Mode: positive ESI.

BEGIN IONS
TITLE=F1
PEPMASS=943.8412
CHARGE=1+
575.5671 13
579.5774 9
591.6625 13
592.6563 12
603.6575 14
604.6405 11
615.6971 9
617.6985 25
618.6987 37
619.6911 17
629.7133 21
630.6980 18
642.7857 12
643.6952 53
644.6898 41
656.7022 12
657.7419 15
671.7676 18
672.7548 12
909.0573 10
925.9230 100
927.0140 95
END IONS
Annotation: Best ion formula, uncertain: C59H111N2O6+. This ion alone may not settle the call. RT = 1706 s

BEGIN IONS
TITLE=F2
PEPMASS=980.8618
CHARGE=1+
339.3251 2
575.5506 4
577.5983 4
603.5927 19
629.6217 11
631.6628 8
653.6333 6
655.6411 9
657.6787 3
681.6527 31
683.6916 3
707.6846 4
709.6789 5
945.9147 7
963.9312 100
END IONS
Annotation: Best ion formula, uncertain: C63H114NO6+. Some main peaks are unassigned, so the spectrum may be mixed. RT = 1710 s

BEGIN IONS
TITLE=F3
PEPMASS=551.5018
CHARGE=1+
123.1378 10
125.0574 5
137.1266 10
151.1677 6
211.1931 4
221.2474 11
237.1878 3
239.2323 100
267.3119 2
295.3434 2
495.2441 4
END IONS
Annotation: Best ion formula, uncertain: C35H67O4+. RT = 1698 s

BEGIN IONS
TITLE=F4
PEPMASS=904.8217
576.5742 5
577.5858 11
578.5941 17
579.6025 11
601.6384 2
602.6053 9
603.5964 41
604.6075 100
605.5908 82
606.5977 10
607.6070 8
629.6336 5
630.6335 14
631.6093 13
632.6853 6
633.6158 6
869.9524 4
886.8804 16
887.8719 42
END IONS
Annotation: Best ion formula, uncertain: C57H108NO6+. The selected precursor is its M+2 isotope peak. RT = 1702 s

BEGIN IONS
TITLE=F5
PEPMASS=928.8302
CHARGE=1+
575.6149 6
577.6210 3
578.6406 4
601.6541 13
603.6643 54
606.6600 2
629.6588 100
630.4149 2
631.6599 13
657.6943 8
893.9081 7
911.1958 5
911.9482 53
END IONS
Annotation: Best ion formula, uncertain: C59H110NO6+. A better scan would help confirm this. RT = 1698 s

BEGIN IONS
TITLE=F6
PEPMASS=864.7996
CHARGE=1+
549.5696 4
563.6436 9
565.5868 100
577.5931 82 C39H77O2+
591.6333 81
593.5944 7
605.6454 4
847.8510 12
END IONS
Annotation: Ion formula C54H106NO6+; adduct and structure open. Likely class: Glycerolipids. A better scan would help confirm this. RT = 1705 s

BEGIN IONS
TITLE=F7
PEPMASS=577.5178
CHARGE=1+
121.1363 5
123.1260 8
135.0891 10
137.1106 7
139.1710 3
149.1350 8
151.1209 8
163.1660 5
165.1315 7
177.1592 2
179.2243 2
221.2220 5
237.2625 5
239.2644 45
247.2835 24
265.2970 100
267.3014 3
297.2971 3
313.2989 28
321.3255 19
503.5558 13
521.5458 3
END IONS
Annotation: Best ion formula, uncertain: C37H69O4+. A better scan would help confirm this. RT = 1697 s

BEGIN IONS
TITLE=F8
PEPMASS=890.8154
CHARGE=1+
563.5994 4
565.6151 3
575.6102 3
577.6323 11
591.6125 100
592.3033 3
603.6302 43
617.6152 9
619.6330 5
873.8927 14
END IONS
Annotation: Best ion formula, uncertain: C56H108NO6+. A better scan would help confirm this. RT = 1706 s

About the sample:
Organism: Homo sapiens
MS platform: LTQ Orbitrap Velos
Preparation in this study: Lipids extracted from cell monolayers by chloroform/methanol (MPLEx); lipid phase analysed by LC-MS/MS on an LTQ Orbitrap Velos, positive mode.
Run details: extract: chloroform/methanol lipid phase (MPLEx); material: hepatocarcinoma cell line cells; treatment: mock infection (no virus); time: 24 h; method: lipidomics LC-MS/MS positive mode, LTQ Orbitrap Velos
Study: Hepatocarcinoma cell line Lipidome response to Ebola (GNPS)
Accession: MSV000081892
